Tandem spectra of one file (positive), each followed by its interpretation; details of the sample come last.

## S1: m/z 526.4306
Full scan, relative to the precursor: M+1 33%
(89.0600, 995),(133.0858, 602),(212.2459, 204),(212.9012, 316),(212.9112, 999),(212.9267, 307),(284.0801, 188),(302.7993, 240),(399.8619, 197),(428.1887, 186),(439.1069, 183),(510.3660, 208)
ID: Unassigned. RT 5.5 min. Collision energy 30.

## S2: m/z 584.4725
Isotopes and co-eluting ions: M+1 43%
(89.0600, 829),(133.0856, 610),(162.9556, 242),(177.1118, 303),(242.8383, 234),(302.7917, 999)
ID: Ion formula probably C30H66NO9+. Confidence 0.69. RT 5.5 min. Collision energy 30.
Ranked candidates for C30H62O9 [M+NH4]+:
  CCCCCCCCCCCCCCOCCOCCOCCOCCOCCOCCOCCOCCO 0.43
  none of these 0.57
Peak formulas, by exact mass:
  m/z 177.1118 C8H17O4+
  m/z 133.0856 C6H13O3+
  m/z 89.0600 C4H9O2+

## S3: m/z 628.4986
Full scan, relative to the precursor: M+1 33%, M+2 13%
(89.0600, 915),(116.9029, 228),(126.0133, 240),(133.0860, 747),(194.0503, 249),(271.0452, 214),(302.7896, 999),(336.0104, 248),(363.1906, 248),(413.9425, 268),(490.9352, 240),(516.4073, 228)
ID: Likely formula C32H66O10 ([M+NH4]+, ion C32H70NO10+). RT 5.5 min. Collision energy 30.

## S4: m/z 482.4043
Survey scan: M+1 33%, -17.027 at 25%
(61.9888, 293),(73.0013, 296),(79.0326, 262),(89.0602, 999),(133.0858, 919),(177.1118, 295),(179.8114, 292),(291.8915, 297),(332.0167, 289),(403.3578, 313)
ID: Ion formula probably C25H56NO7+. This spectrum alone may not be enough to confirm it. Confidence 0.82. RT 5.5 min. Collision energy 30.
Ranked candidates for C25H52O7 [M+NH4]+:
  CCCCCCCCCCCCCOCCOCCOCCOCCOCCOCCO 0.18
  CCCCCCCCCCCC(C)OCCOCCOCCOCCOCCOCCO (in silico) 0.04
  none of these 0.78

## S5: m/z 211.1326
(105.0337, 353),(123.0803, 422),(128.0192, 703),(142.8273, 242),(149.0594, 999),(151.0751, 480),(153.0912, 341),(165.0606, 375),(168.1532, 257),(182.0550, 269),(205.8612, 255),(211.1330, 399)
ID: Ion formula probably C12H19O3+. Confidence 0.87. The spectrum may be mixed. RT 5.5 min. Collision energy 30.
Peak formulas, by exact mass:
  m/z 211.1330 C12H19O3+ (precursor)
  m/z 153.0912 C9H13O2+ (C3H6O lost)
  m/z 151.0751 C9H11O2+ (C3H8O lost)
  m/z 149.0594 C9H9O2+ (C3H10O lost)
  m/z 123.0803 C8H11O+ (C4H8O2 lost)
  m/z 105.0337 C7H5O+

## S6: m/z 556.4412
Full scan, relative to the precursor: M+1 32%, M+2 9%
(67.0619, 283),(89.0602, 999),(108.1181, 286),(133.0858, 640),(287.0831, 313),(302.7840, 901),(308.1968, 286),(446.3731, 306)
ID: [M+NH4]+ of C28H58O9; a weak lead is Octaethylene glycol monododecyl ether, CCCCCCCCCCCCOCCOCCOCCOCCOCCOCCOCCOCCO or something close to it. RT 5.6 min. Collision energy 30.

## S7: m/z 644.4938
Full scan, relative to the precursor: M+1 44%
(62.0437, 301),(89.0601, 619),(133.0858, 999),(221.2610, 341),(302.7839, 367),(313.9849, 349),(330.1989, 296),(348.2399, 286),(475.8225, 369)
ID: Ion formula probably C32H70NO11+. RT 5.6 min. Collision energy 30.

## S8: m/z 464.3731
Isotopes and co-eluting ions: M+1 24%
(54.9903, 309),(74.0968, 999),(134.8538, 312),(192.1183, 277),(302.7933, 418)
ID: Ion formula probably C28H50NO4+. This scan alone may not settle the call. Much of the strong signal is not assigned to this ion. RT 5.6 min. Collision energy 30.

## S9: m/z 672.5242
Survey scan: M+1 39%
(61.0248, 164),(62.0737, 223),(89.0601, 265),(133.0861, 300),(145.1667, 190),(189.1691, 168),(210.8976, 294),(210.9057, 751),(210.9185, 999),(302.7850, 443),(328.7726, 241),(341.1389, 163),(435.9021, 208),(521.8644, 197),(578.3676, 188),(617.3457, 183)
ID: Not annotated. RT 5.6 min. Collision energy 30.

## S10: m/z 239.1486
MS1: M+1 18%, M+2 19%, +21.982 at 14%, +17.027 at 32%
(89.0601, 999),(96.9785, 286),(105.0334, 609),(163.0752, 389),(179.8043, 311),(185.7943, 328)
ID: Tentatively pentaethylene glycol, OCCOCCOCCOCCOCCO (C10H22O6, [M+H]+). This spectrum alone may not be enough to confirm it. Confidence 0.53. RT 5.6 min. Collision energy 30.
Ranked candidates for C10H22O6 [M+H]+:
  pentaethylene glycol, OCCOCCOCCOCCOCCO 0.53
  none of these 0.47
Peak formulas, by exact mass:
  m/z 105.0334 C7H5O+
  m/z 89.0601 C4H9O2+

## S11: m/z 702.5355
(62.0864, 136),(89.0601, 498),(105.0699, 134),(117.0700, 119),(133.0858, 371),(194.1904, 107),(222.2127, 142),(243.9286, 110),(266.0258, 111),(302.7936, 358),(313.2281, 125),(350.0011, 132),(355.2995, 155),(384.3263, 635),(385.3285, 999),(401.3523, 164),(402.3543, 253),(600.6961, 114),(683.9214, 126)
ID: Not annotated. The spectrum may be mixed. RT 5.6 min. Collision energy 30.

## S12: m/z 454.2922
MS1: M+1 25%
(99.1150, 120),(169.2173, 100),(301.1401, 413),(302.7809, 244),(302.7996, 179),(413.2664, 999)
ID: Ion formula probably C21H45NO7P+. Confidence 0.66. RT 5.6 min. Collision energy 30.
Peak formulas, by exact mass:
  m/z 413.2664 C19H42O7P+ (C2H3N lost)

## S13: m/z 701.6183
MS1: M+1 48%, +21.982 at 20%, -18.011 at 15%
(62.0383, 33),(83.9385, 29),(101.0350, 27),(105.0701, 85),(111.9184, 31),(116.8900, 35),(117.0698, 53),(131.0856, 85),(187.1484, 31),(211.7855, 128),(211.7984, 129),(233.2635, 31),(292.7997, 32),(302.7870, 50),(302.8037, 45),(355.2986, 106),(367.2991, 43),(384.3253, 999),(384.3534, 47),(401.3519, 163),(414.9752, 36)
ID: Ranked ion formulas (unconfirmed): C44H81N2O4+ 0.36. RT 5.6 min. Collision energy 30.

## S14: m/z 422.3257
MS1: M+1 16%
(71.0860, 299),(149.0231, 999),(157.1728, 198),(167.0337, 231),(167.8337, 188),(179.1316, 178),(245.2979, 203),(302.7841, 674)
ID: Ion formula probably C25H44NO4+. Confidence 0.81. RT 5.6 min. Collision energy 30.
Ranked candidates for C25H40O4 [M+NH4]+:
  CC(C)CCCCCCOC(=O)c1ccccc1C(=O)OCCCCCC(C)C 0.08
  2-O-(6-methylheptyl) 1-O-nonyl benzene-1,2-dicarboxylate, CCCCCCCCCOC(=O)c1ccccc1C(=O)OCCCCCC(C)C 0.05
  none of these 0.87
Peak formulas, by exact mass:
  m/z 179.1316 C11H17NO+•
  m/z 167.0337 C8H7O4+
  m/z 149.0231 C8H5O3+
  m/z 71.0860 C5H11+

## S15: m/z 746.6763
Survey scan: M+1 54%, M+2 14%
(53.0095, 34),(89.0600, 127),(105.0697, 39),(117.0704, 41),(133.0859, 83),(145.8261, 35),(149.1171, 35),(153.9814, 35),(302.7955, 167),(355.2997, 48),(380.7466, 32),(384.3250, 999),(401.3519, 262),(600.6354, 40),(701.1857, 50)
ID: Ranked ion formulas (unconfirmed): C46H88N3O4+ 0.53. Assuming C46H88N3O4+: assigned ions: 355.2997 C25H39O+, 117.0704 C9H9+. RT 5.6 min. Collision energy 30.

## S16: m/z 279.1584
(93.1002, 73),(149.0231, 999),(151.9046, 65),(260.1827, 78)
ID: Ion formula probably C16H23O4+. Class: Benzene and substituted derivatives. Confidence 0.89. The spectrum may be mixed. RT 5.6 min. Collision energy 30.
Ranked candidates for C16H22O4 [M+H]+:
  Dibutyl phthalate, CCCCOC(=O)c1ccccc1C(=O)OCCCC 0.26
  Diisobutyl phthalate, CC(C)COC(=O)c1ccccc1C(=O)OCC(C)C 0.04
  Octyl hydrogen phthalate, CCCCCCCCOC(=O)c1ccccc1C(=O)O 0.04
  none of these 0.66
Peak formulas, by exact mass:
  m/z 149.0231 C8H5O3+

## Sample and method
MS platform: Thermo Q Exactive HF-X Orbitrap
Preparation in this study: Cells treated 24 h, MTBE/methanol lipid extraction with SPLASH LIPIDOMIX internal standard; reversed phase C30 LC, Q Exactive HF-X, polarity switching, MS 200-1400 m/z.
This injection: method: data-dependent MS2, positive mode; run type: pooled QC; chromatography: Reversed phase; Thermo Accucore C30 (150 x 2.1mm,2.6um); material: Hep3B Cells
Project: Hep3B PNPLA3 wild type and PNPLA3(I148M) lipidomics
